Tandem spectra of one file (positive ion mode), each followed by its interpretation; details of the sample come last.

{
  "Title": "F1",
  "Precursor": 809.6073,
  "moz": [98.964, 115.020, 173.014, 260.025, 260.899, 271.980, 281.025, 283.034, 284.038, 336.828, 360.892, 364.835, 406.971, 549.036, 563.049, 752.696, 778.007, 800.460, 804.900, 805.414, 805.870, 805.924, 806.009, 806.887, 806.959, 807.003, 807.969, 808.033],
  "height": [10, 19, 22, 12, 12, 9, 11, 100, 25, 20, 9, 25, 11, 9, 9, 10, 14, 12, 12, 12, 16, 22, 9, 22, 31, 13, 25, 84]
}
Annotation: Tentative composition C42H86N2O10P+. A better scan would help confirm this. Eluted at 555 s.

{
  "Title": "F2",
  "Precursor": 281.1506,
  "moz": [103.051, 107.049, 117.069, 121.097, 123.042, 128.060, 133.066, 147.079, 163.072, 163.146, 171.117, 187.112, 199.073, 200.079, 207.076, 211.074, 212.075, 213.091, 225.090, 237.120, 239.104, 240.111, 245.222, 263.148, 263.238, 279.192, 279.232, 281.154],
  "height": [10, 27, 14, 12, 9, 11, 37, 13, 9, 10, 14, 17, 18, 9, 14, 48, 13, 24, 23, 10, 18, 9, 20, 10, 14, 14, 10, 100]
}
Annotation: Tentative composition C19H21O2+. A better scan would help confirm this. Eluted at 341 s.

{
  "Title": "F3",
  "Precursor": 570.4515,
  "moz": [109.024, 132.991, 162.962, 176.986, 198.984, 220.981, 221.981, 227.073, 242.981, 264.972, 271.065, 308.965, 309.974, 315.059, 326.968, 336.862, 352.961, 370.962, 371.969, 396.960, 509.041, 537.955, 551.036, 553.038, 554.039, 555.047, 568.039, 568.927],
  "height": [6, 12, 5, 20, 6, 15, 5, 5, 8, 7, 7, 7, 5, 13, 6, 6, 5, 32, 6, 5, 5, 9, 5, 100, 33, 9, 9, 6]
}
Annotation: Tentative composition C29H64NO9+. A better scan would help confirm this. Much of the strong signal is not assigned to this ion. Eluted at 395 s.

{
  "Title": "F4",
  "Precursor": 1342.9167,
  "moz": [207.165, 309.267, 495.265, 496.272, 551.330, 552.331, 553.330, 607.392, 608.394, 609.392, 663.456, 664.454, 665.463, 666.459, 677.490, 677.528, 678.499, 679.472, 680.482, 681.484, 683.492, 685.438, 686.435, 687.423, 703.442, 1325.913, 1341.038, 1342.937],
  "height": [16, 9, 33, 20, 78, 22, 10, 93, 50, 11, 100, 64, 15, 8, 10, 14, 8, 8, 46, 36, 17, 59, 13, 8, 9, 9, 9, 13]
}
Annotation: Tentative composition C84H130NO8P2+. This ion alone may not settle the call. Much of the strong signal is not assigned to this ion. Eluted at 539 s.

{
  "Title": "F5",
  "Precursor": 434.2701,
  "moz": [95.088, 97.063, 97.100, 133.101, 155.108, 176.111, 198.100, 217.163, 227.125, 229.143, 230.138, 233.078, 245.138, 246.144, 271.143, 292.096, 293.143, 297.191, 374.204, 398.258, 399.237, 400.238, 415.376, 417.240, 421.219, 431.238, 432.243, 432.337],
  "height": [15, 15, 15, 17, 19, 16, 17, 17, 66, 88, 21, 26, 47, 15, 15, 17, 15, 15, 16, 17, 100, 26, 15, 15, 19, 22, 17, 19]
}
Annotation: Tentative composition C21H40NO8+. A better scan would help confirm this. Confidence 0.83. Eluted at 277 s.
Peaks: 97.063: C6H9O+ | 97.100: C7H13+ | 133.101: C10H13+ | 227.125: C12H19O4+ | 229.143: C12H21O4+ | 230.138: C11H20NO4+ | 233.078: C13H13O4+ | 245.138: C12H21O5+ | 297.191: C13H29O7+ | 399.237: C21H35O7+

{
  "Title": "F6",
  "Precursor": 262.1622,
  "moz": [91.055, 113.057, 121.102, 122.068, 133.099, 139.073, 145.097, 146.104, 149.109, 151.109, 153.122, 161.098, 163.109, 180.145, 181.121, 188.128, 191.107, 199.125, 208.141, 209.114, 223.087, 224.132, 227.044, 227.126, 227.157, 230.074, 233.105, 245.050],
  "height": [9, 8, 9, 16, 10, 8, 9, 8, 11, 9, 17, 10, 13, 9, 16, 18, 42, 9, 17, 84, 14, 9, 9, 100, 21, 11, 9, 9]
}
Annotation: C12H24NO5+; most likely C12H20O5 as [M+NH4]+. No structure assigned. A better scan would help confirm this. Confidence 0.83. Eluted at 197 s.
Chance of each structure for C12H20O5 [M+NH4]+: 4-Oxododecanedioic acid, O=C(O)CCCCCCCC(=O)CCC(=O)O 0.30 | 6-Oxododecanedioic acid, O=C(O)CCCCCC(=O)CCCCC(=O)O 0.03 | something else 0.67
Peaks: 91.055: C7H7+ | 113.057: C6H9O2+ | 121.102: C9H13+ | 133.099: C10H13+ | 139.073: C8H11O2+ | 163.109: C11H15O+ | 181.121: C11H17O2+ | 188.128: C9H18NO3+ | 191.107: C12H15O2+ | 209.114: C12H17O3+ | 227.126: C12H19O4+

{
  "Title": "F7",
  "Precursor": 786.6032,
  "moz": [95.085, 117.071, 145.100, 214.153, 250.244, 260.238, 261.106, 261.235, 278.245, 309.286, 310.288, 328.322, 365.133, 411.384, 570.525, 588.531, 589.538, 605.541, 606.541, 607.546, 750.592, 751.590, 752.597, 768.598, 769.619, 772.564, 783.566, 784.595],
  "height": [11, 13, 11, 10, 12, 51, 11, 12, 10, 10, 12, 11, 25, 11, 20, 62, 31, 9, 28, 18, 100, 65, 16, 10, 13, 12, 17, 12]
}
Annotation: A weak lead: HexCer 38:2;O4, C44H83NO10, [M+H]+. Confidence 0.51. Eluted at 521 s.
Peaks: 95.085: C7H11+ | 145.100: C11H13+ | 260.238: C18H30N+ | 278.245: C18H32NO+ | 328.322: C20H42NO2+ | 588.531: C38H70NO3+ | 605.541: C39H73O4+ | 606.541: C38H72NO4+ | 607.546: C42H71O2+ | 750.592: C44H80NO8+ | 768.598: C44H82NO9+

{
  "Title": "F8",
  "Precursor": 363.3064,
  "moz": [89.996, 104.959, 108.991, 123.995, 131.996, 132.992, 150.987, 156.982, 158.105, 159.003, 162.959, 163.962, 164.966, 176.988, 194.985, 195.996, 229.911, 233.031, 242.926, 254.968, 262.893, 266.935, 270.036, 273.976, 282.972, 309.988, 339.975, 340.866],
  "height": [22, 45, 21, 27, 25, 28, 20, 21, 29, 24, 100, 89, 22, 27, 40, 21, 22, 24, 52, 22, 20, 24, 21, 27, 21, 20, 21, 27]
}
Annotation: Tentative composition C20H43O5+. A better scan would help confirm this. Much of the strong signal is not assigned to this ion. Eluted at 402 s.

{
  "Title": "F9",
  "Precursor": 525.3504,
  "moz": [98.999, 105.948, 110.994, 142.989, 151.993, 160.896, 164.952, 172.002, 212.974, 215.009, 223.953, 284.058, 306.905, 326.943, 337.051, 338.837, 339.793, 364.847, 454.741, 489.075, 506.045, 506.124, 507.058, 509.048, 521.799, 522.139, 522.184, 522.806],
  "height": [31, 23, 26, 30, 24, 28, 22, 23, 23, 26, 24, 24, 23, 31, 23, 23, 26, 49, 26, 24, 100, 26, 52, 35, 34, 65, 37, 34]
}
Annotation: Tentative composition C31H50NaO5+. This ion alone may not settle the call. Much of the strong signal is not assigned to this ion. Eluted at 563 s.

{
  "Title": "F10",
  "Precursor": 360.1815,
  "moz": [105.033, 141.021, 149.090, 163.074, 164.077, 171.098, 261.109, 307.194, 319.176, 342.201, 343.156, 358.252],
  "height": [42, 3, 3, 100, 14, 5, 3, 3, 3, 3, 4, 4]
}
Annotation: Likely Di(propylene glycol) dibenzoate, CC(COCC(C)OC(=O)c1ccccc1)OC(=O)c1ccccc1 or a close isomer (C20H22O5, [M+NH4]+). Likely class: Benzene and substituted derivatives. Confidence 0.78. Eluted at 287 s.
Chance of each structure for C20H22O5 [M+NH4]+: Di(propylene glycol) dibenzoate, CC(COCC(C)OC(=O)c1ccccc1)OC(=O)c1ccccc1 0.29 | 2-(2-benzoyloxypropoxy)propyl benzoate, CC(COC(=O)c1ccccc1)OCC(C)OC(=O)c1ccccc1 0.14 | 2-(1-benzoyloxypropan-2-yloxy)propyl benzoate, CC(COC(=O)c1ccccc1)OC(C)COC(=O)c1ccccc1 0.06 | 3-(3-benzoyloxypropoxy)propyl benzoate, O=C(OCCCOCCCOC(=O)c1ccccc1)c1ccccc1 0.04 | something else 0.47
Peaks: 105.033: C7H5O+ | 163.074: C10H11O2+

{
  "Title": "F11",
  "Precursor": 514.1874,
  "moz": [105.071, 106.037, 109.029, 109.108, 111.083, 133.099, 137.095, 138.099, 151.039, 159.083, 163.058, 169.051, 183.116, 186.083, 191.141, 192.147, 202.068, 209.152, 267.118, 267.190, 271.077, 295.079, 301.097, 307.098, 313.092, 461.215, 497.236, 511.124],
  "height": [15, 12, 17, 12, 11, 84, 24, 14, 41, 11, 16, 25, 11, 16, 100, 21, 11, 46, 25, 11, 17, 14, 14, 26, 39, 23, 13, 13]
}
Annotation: Tentative composition C23H32NO12+. A better scan would help confirm this. Confidence 0.75. Eluted at 196 s.
Peaks: 105.071: C8H9+ | 109.029: C6H5O2+ | 133.099: C10H13+ | 137.095: C9H13O+ | 151.039: C8H7O3+ | 163.058: C6H11O5+ | 183.116: C14H15+ | 191.141: C13H19O+ | 202.068: C8H12NO5+ | 209.152: C13H21O2+ | 271.077: C12H15O7+ | 295.079: C14H15O7+ | 307.098: C12H19O9+ | 313.092: C14H17O8+

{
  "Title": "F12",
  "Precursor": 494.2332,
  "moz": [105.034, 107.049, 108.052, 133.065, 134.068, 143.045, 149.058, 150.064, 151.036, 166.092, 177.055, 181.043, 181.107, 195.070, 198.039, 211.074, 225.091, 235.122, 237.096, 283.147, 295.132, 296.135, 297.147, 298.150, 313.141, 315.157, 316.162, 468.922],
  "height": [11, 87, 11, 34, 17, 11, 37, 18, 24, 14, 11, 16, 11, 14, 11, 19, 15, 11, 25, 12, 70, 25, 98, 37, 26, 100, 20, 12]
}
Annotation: Tentative composition C25H36NO9+. A better scan would help confirm this. Confidence 0.83. Eluted at 190 s.
Peaks: 105.034: C7H5O+ | 107.049: C7H7O+ | 133.065: C9H9O+ | 149.058: C9H9O2+ | 151.036: C8H7O3+ | 177.055: C10H9O3+ | 181.107: C7H17O5+ | 198.039: C8H8NO5+ | 211.074: C14H11O2+ | 225.091: C15H13O2+ | 237.096: C9H17O7+ | 283.147: C22H19+ | 297.147: C19H21O3+ | 313.141: C19H21O4+ | 315.157: C19H23O4+

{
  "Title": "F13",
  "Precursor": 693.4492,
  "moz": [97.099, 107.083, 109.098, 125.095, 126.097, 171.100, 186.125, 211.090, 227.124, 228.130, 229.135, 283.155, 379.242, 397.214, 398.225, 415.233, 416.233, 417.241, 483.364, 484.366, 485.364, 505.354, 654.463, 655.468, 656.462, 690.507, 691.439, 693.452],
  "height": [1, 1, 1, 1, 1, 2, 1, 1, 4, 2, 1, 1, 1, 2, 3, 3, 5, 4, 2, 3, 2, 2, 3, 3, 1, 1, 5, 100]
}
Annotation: Tentative composition C37H66NaO10+. Eluted at 496 s.
Peaks: 97.099: C7H13+ | 227.124: C10H20NaO4+ | 283.155: C15H23O5+ | 397.214: C19H34NaO7+ | 415.233: C21H35O8+ | 505.354: C30H49O6+ | 693.452: C37H66NaO10+ (precursor)

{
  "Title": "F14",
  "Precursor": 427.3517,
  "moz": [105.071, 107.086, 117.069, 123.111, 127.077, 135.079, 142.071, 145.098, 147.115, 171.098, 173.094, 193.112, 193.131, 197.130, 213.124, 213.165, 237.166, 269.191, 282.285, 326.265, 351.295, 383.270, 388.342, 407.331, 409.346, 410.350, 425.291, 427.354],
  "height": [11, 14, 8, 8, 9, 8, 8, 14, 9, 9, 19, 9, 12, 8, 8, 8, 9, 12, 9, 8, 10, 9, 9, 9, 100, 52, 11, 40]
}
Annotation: Tentative composition C29H47O2+. A better scan would help confirm this. Confidence 0.78. Eluted at 529 s.
Peaks: 105.071: C8H9+ | 107.086: C8H11+ | 117.069: C9H9+ | 135.079: C9H11O+ | 147.115: C11H15+ | 173.094: C12H13O+ | 197.130: C15H17+ | 213.124: C15H17O+ | 213.165: C16H21+ | 269.191: C19H25O+ | 409.346: C29H45O+ | 427.354: C29H47O2+ (precursor)

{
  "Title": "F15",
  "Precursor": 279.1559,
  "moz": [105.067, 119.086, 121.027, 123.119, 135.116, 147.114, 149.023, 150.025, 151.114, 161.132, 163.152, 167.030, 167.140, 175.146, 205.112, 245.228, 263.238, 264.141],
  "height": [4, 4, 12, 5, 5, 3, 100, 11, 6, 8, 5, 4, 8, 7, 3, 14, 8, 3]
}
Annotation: C16H23O4+; most likely C16H22O4 as [M+H]+. No structure assigned. A better scan would help confirm this. Confidence 0.79. Eluted at 376 s.
Chance of each structure for C16H22O4 [M+H]+: Dibutyl phthalate, CCCCOC(=O)c1ccccc1C(=O)OCCCC 0.08 | Diisobutyl phthalate, CC(C)COC(=O)c1ccccc1C(=O)OCC(C)C 0.04 | Octyl hydrogen phthalate, CCCCCCCCOC(=O)c1ccccc1C(=O)O 0.04 | Butyl isobutyl phthalate, CCCCOC(=O)c1ccccc1C(=O)OCC(C)C 0.03 | something else 0.81
Peaks: 121.027: C7H5O2+ | 135.116: C10H15+ | 149.023: C8H5O3+ | 161.132: C12H17+ | 167.140: C11H19O+ | 175.146: C13H19+

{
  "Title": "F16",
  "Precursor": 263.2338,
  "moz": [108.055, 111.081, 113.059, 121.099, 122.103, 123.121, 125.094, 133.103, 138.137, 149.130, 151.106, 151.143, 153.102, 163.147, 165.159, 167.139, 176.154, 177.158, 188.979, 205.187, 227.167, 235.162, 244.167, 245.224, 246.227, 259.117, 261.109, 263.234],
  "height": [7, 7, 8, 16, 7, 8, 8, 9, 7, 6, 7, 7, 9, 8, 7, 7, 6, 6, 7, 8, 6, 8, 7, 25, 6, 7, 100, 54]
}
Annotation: Tentative composition C18H31O+. A better scan would help confirm this. Eluted at 373 s.

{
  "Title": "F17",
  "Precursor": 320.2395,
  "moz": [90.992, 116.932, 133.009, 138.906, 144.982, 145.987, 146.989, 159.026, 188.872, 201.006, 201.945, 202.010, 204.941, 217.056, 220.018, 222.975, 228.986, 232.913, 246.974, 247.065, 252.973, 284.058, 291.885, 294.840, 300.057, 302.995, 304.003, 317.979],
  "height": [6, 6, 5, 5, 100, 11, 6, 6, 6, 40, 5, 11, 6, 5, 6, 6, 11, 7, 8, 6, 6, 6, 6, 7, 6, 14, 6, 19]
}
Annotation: Tentative composition C16H34NO5+. A better scan would help confirm this. Much of the strong signal is not assigned to this ion. Eluted at 405 s.

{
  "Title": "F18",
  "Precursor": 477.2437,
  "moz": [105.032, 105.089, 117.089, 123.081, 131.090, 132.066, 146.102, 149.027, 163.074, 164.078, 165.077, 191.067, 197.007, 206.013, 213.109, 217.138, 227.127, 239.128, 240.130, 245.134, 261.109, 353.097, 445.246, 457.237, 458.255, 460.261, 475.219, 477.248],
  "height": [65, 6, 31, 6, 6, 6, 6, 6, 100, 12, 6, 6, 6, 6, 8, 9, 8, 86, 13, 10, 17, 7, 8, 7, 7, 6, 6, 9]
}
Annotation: Tentative composition C26H37O8+. Confidence 0.85. Eluted at 245 s.
Peaks: 105.032: C7H5O+ | 105.089: C5H13O2+ | 117.089: C6H13O2+ | 123.081: C8H11O+ | 163.074: C10H11O2+ | 191.067: C11H11O3+ | 197.007: C8H5O6+ | 213.109: C11H17O4+ | 227.127: C12H19O4+ | 239.128: C13H19O4+ | 245.134: C12H21O5+ | 261.109: C15H17O4+ | 477.248: C26H37O8+ (precursor)

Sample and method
Sample origin: Homo sapiens
Acquired on: maXis
Run details: material: skin swab
Dataset: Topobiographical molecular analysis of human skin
